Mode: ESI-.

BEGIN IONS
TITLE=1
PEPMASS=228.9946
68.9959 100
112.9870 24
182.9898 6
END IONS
Main product ions: 182.9898 C3HF6O2-, 68.9959 CF3-. Best ion formula, uncertain: C4H3F6O4-. Confidence 0.84. Retention 10.4 min. Collision energy 53.

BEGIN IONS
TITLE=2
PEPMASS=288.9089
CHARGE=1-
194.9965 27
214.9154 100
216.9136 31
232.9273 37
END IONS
Likely inorganic or metal-containing ion. Confidence 0.65. Retention 10.4 min. Collision energy 53.

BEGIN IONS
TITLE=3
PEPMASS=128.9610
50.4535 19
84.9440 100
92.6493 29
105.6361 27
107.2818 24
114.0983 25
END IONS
Likely inorganic or metal-containing ion. This scan alone may not settle the call. Confidence 0.77. Retention 10.4 min. Collision energy 53.

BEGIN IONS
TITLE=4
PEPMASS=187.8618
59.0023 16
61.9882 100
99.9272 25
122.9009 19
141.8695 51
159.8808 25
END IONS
Likely inorganic or metal-containing ion. Confidence 0.80. Retention 10.4 min. Collision energy 53.

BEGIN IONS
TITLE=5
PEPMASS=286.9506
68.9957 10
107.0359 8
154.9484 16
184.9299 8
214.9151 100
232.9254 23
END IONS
Likely inorganic or metal-containing ion. Confidence 0.80. The spectrum may be mixed. Retention 10.5 min. Collision energy 53.

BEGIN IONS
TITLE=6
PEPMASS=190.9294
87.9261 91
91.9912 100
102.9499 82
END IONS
Likely inorganic or metal-containing ion. This scan alone may not settle the call. Confidence 0.78. Retention 10.5 min. Collision energy 53.

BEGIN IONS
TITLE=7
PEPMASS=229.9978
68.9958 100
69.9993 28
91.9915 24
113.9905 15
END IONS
Best ion formula, uncertain: C4H3F6O4-. What was isolated is the M+1 isotope of that ion. Confidence 0.60. Retention 10.6 min. Collision energy 53.

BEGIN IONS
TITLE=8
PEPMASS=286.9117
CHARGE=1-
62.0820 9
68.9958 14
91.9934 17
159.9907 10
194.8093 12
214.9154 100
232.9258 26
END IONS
Likely inorganic or metal-containing ion. Confidence 0.80. Retention 10.6 min. Collision energy 53.

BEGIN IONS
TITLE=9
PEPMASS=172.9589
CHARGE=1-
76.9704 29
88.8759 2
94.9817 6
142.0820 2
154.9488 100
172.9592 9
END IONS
Likely inorganic or metal-containing ion. Confidence 0.80. Retention 10.7 min. Collision energy 53.

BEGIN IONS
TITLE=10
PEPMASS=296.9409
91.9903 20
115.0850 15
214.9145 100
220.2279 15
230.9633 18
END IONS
Likely inorganic or metal-containing ion. This scan alone may not settle the call. Confidence 0.78. Retention 10.7 min. Collision energy 53.

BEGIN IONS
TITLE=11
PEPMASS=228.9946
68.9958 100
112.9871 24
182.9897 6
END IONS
Best ion formula, uncertain: C4H3F6O4-. Confidence 0.84. Retention 10.7 min. Collision energy 53.

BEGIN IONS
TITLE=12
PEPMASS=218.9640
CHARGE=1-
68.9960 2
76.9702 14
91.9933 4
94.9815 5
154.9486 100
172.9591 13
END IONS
Losses from the precursor: CH2O2 to 172.9591, CH2O2 + H2O to 154.9486. Assigned ions: 172.9591 C2H5O5S2-, 154.9486 C2H3O4S2-, 94.9815 CH3O3S-, 76.9702 CHO2S-. Best ion formula, uncertain: C3H7O7S2-. Confidence 0.79. Retention 10.8 min. Collision energy 53.

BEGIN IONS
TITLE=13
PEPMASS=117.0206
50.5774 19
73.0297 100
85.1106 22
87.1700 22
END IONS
Ion formula C5HN4-; adduct and structure open. Another ion of the same compound would help confirm this. Retention 10.8 min. Collision energy 53.

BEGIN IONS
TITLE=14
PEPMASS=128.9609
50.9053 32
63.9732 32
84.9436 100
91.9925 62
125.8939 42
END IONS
Likely inorganic or metal-containing ion. Confidence 0.65. The spectrum may be mixed. Retention 10.8 min. Collision energy 53.

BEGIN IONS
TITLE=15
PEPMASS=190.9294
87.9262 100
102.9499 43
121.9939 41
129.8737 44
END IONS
Likely inorganic or metal-containing ion. Confidence 0.65. Retention 10.9 min. Collision energy 53.

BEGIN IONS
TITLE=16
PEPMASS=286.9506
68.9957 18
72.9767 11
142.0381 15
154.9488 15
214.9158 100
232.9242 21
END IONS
Likely inorganic or metal-containing ion. Confidence 0.80. The spectrum may be mixed. Retention 10.9 min. Collision energy 53.

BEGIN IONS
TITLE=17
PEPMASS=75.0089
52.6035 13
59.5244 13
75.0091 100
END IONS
Ion formula C2H3O3-; adduct and structure open. Possibly formed in the source. Retention 11.0 min. Collision energy 53.

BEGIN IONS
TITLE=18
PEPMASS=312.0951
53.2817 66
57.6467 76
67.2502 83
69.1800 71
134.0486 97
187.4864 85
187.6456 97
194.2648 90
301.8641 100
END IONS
Best ion formula, uncertain: C11H14N5O6-. This scan alone may not settle the call. Some main peaks are unassigned, so the spectrum may be mixed. Retention 11.0 min. Collision energy 53.

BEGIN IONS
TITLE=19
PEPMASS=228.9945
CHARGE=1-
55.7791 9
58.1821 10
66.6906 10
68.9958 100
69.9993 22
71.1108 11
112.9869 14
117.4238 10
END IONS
Ion formula C4H3F6O4-; adduct and structure open. Class: Organooxygen compounds. This scan alone may not settle the call. Confidence 0.97. Retention 11.1 min. Collision energy 53.

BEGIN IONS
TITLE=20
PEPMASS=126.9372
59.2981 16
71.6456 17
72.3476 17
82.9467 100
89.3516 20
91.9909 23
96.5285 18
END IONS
Likely inorganic or metal-containing ion. This scan alone may not settle the call. Confidence 0.78. Retention 11.1 min. Collision energy 53.

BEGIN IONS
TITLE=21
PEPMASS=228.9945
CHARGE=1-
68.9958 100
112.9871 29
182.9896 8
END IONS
Best ion formula, uncertain: C4H3F6O4-. Confidence 0.84. Retention 11.1 min. Collision energy 53.

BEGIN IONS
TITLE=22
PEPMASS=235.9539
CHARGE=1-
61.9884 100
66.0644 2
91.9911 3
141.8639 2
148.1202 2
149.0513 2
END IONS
Candidate ion formulas, none certain: C5H3ClN3O4S- (score 0.13, explains 66%). Retention 11.2 min. Collision energy 53.

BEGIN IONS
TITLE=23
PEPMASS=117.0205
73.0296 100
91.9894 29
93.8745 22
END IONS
Best ion formula, uncertain: C5HN4-. Another ion of the same compound would help confirm this. Retention 11.2 min. Collision energy 53.

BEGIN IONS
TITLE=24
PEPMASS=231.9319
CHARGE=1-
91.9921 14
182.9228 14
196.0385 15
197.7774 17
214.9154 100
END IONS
Likely inorganic or metal-containing ion. Confidence 0.65. Retention 11.2 min. Collision energy 53.

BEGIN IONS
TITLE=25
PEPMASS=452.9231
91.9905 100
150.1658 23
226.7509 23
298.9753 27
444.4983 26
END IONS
Likely inorganic or metal-containing ion. This scan alone may not settle the call. Confidence 0.78. Retention 11.3 min. Collision energy 53.

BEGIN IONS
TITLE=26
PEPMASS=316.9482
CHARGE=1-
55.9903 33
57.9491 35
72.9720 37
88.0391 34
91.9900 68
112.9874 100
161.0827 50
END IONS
Reads as salt cluster ion (C5HO6F6Na2-). This scan alone may not settle the call. Confidence 0.93. Retention 11.3 min. Collision energy 53.

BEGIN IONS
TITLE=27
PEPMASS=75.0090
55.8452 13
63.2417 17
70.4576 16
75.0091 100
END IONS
Ion formula C2H3O3-; adduct and structure open. Possibly formed in the source. Retention 11.4 min. Collision energy 53.

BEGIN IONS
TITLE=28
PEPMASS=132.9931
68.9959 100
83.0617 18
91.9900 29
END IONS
Best ion formula, uncertain: C7HO3-. The spectrum may be mixed. Retention 11.4 min. Collision energy 53.

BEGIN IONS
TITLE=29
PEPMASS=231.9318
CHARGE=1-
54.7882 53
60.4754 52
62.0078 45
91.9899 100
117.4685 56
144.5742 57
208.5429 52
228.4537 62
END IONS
Likely inorganic or metal-containing ion. This scan alone may not settle the call. Confidence 0.78. Retention 11.5 min. Collision energy 53.

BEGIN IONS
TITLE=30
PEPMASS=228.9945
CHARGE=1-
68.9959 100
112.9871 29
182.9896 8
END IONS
Assigned ions: 182.9896 C3HF6O2-, 68.9959 CF3-. Best ion formula, uncertain: C4H3F6O4-. Confidence 0.84. Retention 11.5 min. Collision energy 53.

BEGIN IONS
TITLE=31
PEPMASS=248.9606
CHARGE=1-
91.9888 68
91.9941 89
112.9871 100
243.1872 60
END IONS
Likely inorganic or metal-containing ion. This scan alone may not settle the call. Confidence 0.78. Retention 11.5 min. Collision energy 53.

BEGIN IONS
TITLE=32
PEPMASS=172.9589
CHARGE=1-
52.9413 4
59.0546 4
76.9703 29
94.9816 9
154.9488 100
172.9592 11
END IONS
Likely inorganic or metal-containing ion. Confidence 0.80. Retention 11.6 min. Collision energy 53.

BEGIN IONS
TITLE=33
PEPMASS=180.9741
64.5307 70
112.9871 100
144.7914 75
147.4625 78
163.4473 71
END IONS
Likely inorganic or metal-containing ion. This scan alone may not settle the call. Confidence 0.78. Retention 11.6 min. Collision energy 53.

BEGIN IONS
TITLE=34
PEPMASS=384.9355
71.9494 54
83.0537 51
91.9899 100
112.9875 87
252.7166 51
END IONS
Reads as salt cluster ion (C6O6F9Na2-). This scan alone may not settle the call. Confidence 0.94. Retention 11.6 min. Collision energy 53.

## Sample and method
Instrument: Thermo Q Exactive Orbitrap
Study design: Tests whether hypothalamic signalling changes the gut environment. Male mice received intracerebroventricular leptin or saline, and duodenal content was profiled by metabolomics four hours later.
Sample: run type: blank
Project: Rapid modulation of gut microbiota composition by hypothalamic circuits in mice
